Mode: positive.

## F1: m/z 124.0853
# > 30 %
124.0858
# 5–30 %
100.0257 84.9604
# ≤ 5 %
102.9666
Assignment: Likely inorganic or metal-containing ion. A better scan would help confirm this. Retention time: 532 s.

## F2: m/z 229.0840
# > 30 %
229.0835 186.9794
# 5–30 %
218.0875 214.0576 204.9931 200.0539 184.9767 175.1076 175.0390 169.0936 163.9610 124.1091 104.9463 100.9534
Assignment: Ion formula C14H13O3+; adduct and structure open. A better scan would help confirm this. Much of the strong signal is not assigned to this ion. Retention time: 772 s.

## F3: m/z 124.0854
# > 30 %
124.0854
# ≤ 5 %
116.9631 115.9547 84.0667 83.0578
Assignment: Likely inorganic or metal-containing ion. A better scan would help confirm this. Retention time: 694 s.

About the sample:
Organism or sample type: Citrus sinensis
Instrument: maXis 4G
Preparation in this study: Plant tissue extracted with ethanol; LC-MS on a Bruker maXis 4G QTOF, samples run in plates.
Material: Leaf
Hlb disease rating: 3
Genotype: rootstock: Cleopatra Mandarin
Strain: Temple
Title: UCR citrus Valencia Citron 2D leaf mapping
